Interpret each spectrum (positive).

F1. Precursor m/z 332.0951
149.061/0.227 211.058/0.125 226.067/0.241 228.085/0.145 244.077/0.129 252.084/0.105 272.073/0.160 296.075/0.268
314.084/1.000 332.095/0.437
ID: [M+Na]+ of C11H19NO9; best candidate, uncertain: N-acetylneuraminate, CC(=O)NC1C(O)CC(O)(C(=O)O)OC1C(O)C(O)CO. Confidence 0.64. RT 16 s.
Ranked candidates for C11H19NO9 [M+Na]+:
N-acetylneuraminate, CC(=O)NC1C(O)CC(O)(C(=O)O)OC1C(O)C(O)CO: 0.64
CC(=O)NC1CC(O)(C(=O)O)OC(C(O)C(O)CO)C1O: 0.03
something else: 0.33
Peak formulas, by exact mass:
149.061 C9H9O2+
211.058 C8H12NaO5+
226.067 C8H13NNaO5+
228.085 C8H15NNaO5+
252.084 C10H15NNaO5+ loss of CH4O4
272.073 C9H15NNaO7+ loss of C2H4O2
314.084 C11H17NNaO8+ loss of H2O
332.095 precursor

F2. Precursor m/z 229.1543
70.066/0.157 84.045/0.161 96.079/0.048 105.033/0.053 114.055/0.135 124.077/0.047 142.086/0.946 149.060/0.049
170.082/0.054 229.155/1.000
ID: [M]+ of C11H21N2O3; best candidate, uncertain: Tmap, CC(C(=O)N1CCCC1C(=O)[O-])[N+](C)(C)C. Confidence 0.64. RT 21 s.
Ranked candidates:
Tmap, CC(C(=O)N1CCCC1C(=O)[O-])[N+](C)(C)C as [M]+: 0.64
C[N+](C)(C)CCC(=O)N1CCCC1C(=O)O as [M]+ (in silico): 0.03
something else: 0.33
Peak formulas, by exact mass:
70.066 C4H8N+
84.045 C4H6NO+
96.079 C6H10N+
105.033 C7H5O+
114.055 C5H8NO2+
124.077 C7H10NO+
142.086 C7H12NO2+ loss of C4H9NO
170.082 C8H12NO3+ loss of C3H9N
229.155 precursor

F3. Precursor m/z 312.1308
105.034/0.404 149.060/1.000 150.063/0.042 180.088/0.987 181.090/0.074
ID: [M+H]+ of C12H17N5O5; best candidate, uncertain: N2,N2-Dimethylguanosine, CN(C)c1nc2c(ncn2C2OC(CO)C(O)C2O)c(=O)[nH]1. Confidence 0.68. RT 40 s.
Ranked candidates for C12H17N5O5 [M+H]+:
N2,N2-Dimethylguanosine, CN(C)c1nc2c(ncn2C2OC(CO)C(O)C2O)c(=O)[nH]1: 0.68
something else: 0.32
Peak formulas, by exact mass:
105.034 C7H5O+
149.060 C9H9O2+

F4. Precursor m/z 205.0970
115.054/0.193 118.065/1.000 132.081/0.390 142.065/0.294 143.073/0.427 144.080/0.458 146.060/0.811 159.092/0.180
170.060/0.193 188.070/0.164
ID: [M+H]+ of C11H12N2O2, probably Tryptophan, NC(Cc1c[nH]c2ccccc12)C(=O)O. Likely class: Indoles and derivatives. Confidence 0.72. RT 55 s.
Ranked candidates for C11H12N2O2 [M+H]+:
Tryptophan, NC(Cc1c[nH]c2ccccc12)C(=O)O: 0.72
something else: 0.28
Peak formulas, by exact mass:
115.054 C9H7+ loss of C2H6N2O2
118.065 C8H8N+ (*c1c[nH]c2ccccc12)
132.081 C9H10N+ (*Cc1c[nH]c2ccccc12)
142.065 C10H8N+ loss of CH5NO2
144.080 C10H10N+ loss of CH3NO2
146.060 C9H8NO+ loss of C2H5NO
159.092 C10H11N2+ tryptophan immonium
170.060 C11H8NO+ loss of H2O + NH3
188.070 C11H10NO2+ loss of NH3

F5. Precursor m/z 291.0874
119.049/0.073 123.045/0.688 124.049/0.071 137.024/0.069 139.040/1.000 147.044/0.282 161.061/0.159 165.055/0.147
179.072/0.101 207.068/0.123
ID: [M+H]+ of C15H14O6, probably epicatechin, Oc1cc(O)c2c(c1)OC(c1ccc(O)c(O)c1)C(O)C2. Likely class: Flavonoids. Confidence 0.82. RT 95 s.
Ranked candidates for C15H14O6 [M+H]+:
epicatechin, Oc1cc(O)c2c(c1)OC(c1ccc(O)c(O)c1)C(O)C2: 0.82
something else: 0.18
Peak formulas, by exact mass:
119.049 C8H7O+
123.045 C7H7O2+
137.024 C7H5O3+
139.040 C7H7O3+
147.044 C9H7O2+
161.061 C10H9O2+
165.055 C9H9O3+
179.072 C10H11O3+
207.068 C11H11O4+ loss of C4H4O2

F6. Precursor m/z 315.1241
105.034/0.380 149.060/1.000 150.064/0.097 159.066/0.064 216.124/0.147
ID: Likely Diethylene glycol dibenzoate, O=C(OCCOCCOC(=O)c1ccccc1)c1ccccc1 or a close isomer (C18H18O5, [M+H]+). Confidence 0.88. RT 100 s.
Ranked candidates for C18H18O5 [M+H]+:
Diethylene glycol dibenzoate, O=C(OCCOCCOC(=O)c1ccccc1)c1ccccc1: 0.48
something else: 0.52
Peak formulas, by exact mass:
105.034 C7H5O+
149.060 C9H9O2+
159.066 C7H11O4+

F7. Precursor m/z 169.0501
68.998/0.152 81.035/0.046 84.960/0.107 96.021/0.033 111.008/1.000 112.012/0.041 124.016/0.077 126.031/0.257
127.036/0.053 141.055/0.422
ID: [M+H]+ of C8H8O4; best candidate, uncertain: 2,6-Dimethoxyquinone, COC1=CC(=O)C=C(OC)C1=O. Confidence 0.60. RT 107 s.
Ranked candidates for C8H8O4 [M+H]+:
2,6-Dimethoxyquinone, COC1=CC(=O)C=C(OC)C1=O: 0.60
2,5-Dimethoxy-1,4-benzoquinone, COC1=CC(=O)C(OC)=CC1=O: 0.14
4,5-dimethoxycyclohexa-3,5-diene-1,2-dione, COC1=CC(=O)C(=O)C=C1OC: 0.05
3,5-dimethoxycyclohexa-3,5-diene-1,2-dione, COC1=CC(=O)C(=O)C(OC)=C1: 0.04
something else: 0.17
Peak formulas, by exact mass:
68.998 C3HO2+
81.035 C5H5O+ loss of C3H4O3
111.008 C5H3O3+ loss of C3H6O
141.055 C7H9O3+ loss of CO

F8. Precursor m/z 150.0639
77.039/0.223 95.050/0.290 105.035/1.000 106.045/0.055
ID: Ion C7H8N3O+, likely [M+H]+ of C7H7N3O; structure open. Much of the strong signal is not assigned to this ion. RT 113 s.

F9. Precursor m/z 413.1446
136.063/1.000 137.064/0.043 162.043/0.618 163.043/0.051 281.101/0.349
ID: Likely metal adduct ion. Confidence 0.58. RT 131 s.

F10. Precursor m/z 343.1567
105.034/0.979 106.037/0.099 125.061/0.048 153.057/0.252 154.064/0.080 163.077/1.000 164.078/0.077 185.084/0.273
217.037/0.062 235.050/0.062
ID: Likely Di(propylene glycol) dibenzoate, CC(COCC(C)OC(=O)c1ccccc1)OC(=O)c1ccccc1 or a close isomer (C20H22O5, [M+H]+). Confidence 0.74. RT 132 s.
Ranked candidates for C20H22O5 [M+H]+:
Di(propylene glycol) dibenzoate, CC(COCC(C)OC(=O)c1ccccc1)OC(=O)c1ccccc1: 0.41
2-(2-benzoyloxypropoxy)propyl benzoate, CC(COC(=O)c1ccccc1)OCC(C)OC(=O)c1ccccc1: 0.19
3-(3-benzoyloxypropoxy)propyl benzoate, O=C(OCCCOCCCOC(=O)c1ccccc1)c1ccccc1: 0.09
2-(1-benzoyloxypropan-2-yloxy)propyl benzoate, CC(COC(=O)c1ccccc1)OC(C)COC(=O)c1ccccc1: 0.07
something else: 0.24
Peak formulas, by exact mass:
105.034 C7H5O+
125.061 C7H9O2+
153.057 C8H9O3+
163.077 C10H11O2+

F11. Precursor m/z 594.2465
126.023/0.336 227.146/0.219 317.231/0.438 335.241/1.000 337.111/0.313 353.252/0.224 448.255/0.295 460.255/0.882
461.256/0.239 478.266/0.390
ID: Ion C26H44NO10S2+, likely [M+H]+ of C26H43NO10S2; structure open. Confidence 0.78. RT 132 s.
Peak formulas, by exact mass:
126.023 C2H8NO3S+

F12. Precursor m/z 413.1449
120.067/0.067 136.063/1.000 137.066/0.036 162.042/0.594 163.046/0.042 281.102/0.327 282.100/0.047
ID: Likely metal adduct ion. Confidence 0.58. RT 133 s.

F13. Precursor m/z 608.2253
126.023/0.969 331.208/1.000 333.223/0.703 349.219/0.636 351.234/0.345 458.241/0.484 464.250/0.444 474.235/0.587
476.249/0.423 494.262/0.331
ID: Ion formula probably C26H42NO11S2+. Likely class: Steroids and steroid derivatives. Confidence 0.72. RT 143 s.
Peak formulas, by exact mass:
126.023 C2H8NO3S+
494.262 C22H40NO11+

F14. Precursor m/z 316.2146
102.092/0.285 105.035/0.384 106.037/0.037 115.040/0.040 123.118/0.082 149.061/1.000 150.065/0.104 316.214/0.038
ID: Ion formula probably C16H30NO5+. This scan alone may not settle the call. Confidence 0.76. RT 146 s.
Peak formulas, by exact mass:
102.092 C5H12NO+
105.035 C7H5O+
123.118 C9H15+
149.061 C9H9O2+
316.214 precursor

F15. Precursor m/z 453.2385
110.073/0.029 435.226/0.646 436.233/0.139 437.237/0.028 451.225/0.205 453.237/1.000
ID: Ion C19H34N4NaO7+, likely [M+Na]+ of C19H34N4O7; structure open. Another ion of the same compound would help confirm this. Confidence 0.75. RT 172 s.
Peak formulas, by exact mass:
435.226 C19H32N4NaO6+ loss of H2O
453.237 precursor

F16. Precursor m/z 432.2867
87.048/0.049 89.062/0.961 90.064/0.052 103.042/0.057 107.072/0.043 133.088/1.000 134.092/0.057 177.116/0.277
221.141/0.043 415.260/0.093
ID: Ion formula probably C18H42NO10+. Another ion of the same compound would help confirm this. Confidence 0.63. RT 180 s.
Peak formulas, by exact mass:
89.062 C4H9O2+
107.072 C4H11O3+
133.088 C6H13O3+

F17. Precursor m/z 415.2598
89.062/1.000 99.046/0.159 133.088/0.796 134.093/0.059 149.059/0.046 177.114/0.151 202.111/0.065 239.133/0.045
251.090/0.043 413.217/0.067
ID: [M+H]+ of C18H38O10; best candidate, uncertain: Nonaethylene glycol, OCCOCCOCCOCCOCCOCCOCCOCCOCCO. This scan alone may not settle the call. Confidence 0.68. RT 180 s.
Ranked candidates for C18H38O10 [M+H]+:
Nonaethylene glycol, OCCOCCOCCOCCOCCOCCOCCOCCOCCO: 0.68
something else: 0.32
Peak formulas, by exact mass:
89.062 C4H9O2+
133.088 C6H13O3+
149.059 C9H9O2+
177.114 C8H17O4+

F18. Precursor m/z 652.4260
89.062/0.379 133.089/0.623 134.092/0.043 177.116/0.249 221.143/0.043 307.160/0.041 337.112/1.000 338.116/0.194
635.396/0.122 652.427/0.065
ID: Ion formula probably C32H62NO12+. This spectrum alone may not be enough to confirm it. Confidence 0.56. RT 209 s.
Peak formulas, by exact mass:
635.396 C32H59O12+ loss of NH3
652.427 precursor

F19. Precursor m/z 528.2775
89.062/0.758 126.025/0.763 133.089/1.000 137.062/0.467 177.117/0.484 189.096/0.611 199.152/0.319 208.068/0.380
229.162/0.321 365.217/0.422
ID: Ion formula probably C25H42N3O7S+. This spectrum alone may not be enough to confirm it. Confidence 0.55. RT 238 s.
Peak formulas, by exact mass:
137.062 C5H13O2S+
189.096 C9H17O2S+
199.152 C12H23S+
365.217 C21H33O3S+

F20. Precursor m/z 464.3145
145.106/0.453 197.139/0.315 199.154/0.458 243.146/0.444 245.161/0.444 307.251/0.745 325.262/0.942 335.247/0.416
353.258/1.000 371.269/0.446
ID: Ion formula probably C23H47NO6P+. This spectrum alone may not be enough to confirm it. RT 250 s.

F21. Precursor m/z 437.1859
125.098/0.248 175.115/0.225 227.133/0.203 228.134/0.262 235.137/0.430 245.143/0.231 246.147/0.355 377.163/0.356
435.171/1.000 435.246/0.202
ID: Ion C20H30NaO9+, likely [M+Na]+ of C20H30O9; structure open. Much of the strong signal is not assigned to this ion. RT 289 s.

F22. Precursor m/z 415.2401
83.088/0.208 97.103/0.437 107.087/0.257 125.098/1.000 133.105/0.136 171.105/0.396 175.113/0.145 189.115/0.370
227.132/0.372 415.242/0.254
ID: Ion formula probably C21H35O8+. Confidence 0.67. RT 294 s.
Peak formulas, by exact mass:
97.103 C7H13+
107.087 C8H11+
125.098 C8H13O+
175.113 C12H15O+
189.115 C9H17O4+

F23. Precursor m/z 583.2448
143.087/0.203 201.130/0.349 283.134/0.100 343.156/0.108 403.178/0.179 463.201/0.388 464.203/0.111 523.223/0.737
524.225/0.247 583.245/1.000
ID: Ion formula probably C26H40NaO13+. This scan alone may not settle the call. Confidence 0.70. RT 302 s.
Peak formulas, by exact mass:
143.087 C11H11+
201.130 C14H17O+
343.156 C18H24NaO5+
403.178 C20H28NaO7+

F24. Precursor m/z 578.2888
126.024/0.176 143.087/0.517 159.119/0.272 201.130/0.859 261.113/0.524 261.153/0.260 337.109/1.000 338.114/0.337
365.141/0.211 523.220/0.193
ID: Ion formula probably C26H44NO13+. This scan alone may not settle the call. Confidence 0.82. RT 304 s.
Peak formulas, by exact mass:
143.087 C11H11+
159.119 C12H15+
201.130 C14H17O+
261.113 C15H17O4+
365.141 C15H25O10+

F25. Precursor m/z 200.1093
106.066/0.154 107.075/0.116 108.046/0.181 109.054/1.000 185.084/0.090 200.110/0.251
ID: Ion C13H14NO+, likely [M+H]+ of C13H13NO; structure open. Likely class: Benzene and substituted derivatives. This scan alone may not settle the call. Confidence 0.81. RT 306 s.
Peak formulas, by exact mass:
106.066 C7H8N+ loss of C6H6O
108.046 C6H6NO+ loss of C7H8
200.110 precursor

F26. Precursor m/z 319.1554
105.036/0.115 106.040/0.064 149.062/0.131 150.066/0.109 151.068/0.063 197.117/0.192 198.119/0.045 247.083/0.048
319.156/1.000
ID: Ion formula probably C16H24NaO5+. This scan alone may not settle the call. RT 307 s.

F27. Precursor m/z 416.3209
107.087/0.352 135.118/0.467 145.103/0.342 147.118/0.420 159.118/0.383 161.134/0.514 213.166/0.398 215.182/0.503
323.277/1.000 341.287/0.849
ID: Likely Glycolithocholic acid, CC(CCC(=O)NCC(=O)O)C1CCC2C3CCC4CC(O)CCC4(C)C3CCC12C or a close isomer (C26H43NO4, [M+H-H2O]+). Likely class: Steroids and steroid derivatives. This scan alone may not settle the call. Confidence 0.74. RT 308 s.
Ranked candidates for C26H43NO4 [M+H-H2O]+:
Glycolithocholic acid, CC(CCC(=O)NCC(=O)O)C1CCC2C3CCC4CC(O)CCC4(C)C3CCC12C: 0.18
something else: 0.82
Peak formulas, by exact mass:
107.087 C8H11+
135.118 C10H15+
145.103 C11H13+
147.118 C11H15+
159.118 C12H15+
161.134 C12H17+
213.166 C16H21+
215.182 C16H23+
323.277 C24H35+ loss of C2H7NO3
341.287 C24H37O+ loss of C2H5NO2

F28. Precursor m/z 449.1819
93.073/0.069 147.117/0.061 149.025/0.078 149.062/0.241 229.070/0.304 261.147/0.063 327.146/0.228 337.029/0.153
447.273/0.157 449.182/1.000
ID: Ion formula probably C21H30NaO9+. This scan alone may not settle the call. Confidence 0.78. RT 312 s.
Peak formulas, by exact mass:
147.117 C11H15+
149.025 C8H5O3+
149.062 C9H9O2+
449.182 precursor

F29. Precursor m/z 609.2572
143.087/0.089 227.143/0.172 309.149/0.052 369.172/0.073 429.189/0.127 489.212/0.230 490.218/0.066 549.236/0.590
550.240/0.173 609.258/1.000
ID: Ion C28H42NaO13+, likely [M+Na]+ of C28H42O13; structure open. This scan alone may not settle the call. Confidence 0.75. RT 316 s.
Peak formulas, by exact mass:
143.087 C11H11+
369.172 C20H26NaO5+
429.189 C22H30NaO7+
609.258 precursor

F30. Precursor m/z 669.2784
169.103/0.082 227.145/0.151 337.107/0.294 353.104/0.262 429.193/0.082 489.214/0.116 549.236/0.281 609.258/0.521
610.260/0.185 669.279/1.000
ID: Ion formula probably C30H46NaO15+. Confidence 0.69. RT 317 s.
Peak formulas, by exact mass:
169.103 C13H13+
227.145 C16H19O+
429.193 C22H30NaO7+
489.214 C24H34NaO9+
669.279 precursor

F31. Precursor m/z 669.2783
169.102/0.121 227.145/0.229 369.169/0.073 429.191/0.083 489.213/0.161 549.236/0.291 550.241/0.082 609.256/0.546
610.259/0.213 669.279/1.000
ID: Ion formula probably C30H46NaO15+. This scan alone may not settle the call. Confidence 0.70. RT 318 s.
Peak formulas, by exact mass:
169.102 C13H13+
227.145 C16H19O+
369.169 C20H26NaO5+
429.191 C22H30NaO7+
489.213 C24H34NaO9+
669.279 precursor

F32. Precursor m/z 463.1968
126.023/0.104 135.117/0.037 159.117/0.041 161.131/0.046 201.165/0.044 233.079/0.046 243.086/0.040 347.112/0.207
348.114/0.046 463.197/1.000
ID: Ion formula probably C22H32NaO9+. This scan alone may not settle the call. Confidence 0.73. RT 323 s.
Peak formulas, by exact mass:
135.117 C10H15+
159.117 C12H15+
201.165 C15H21+
347.112 C16H20NaO7+
463.197 precursor

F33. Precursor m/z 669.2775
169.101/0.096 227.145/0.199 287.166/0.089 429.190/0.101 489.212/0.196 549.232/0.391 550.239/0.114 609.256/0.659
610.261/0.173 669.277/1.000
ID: Ion formula probably C30H46NaO15+. This scan alone may not settle the call. Confidence 0.72. RT 323 s.
Peak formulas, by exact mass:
227.145 C16H19O+
287.166 C18H23O3+
429.190 C22H30NaO7+
489.212 C24H34NaO9+
669.277 precursor

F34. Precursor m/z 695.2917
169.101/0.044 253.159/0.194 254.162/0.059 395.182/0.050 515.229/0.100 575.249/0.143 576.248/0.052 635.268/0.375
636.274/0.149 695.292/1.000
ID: Ion formula probably C32H48NaO15+. This scan alone may not settle the call. Confidence 0.74. RT 329 s.
Peak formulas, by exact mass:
395.182 C22H28NaO5+
515.229 C26H36NaO9+
635.268 C30H44NaO13+ loss of C2H4O2
695.292 precursor

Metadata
Organism: Homo sapiens
Acquired on: maXis
Preparation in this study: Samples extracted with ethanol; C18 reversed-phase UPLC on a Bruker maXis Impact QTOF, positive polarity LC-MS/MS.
Method: C18 RP-UPLC maXis Impact positive mode
Clinical group: healthy late preterm infant
Material: feces
Repository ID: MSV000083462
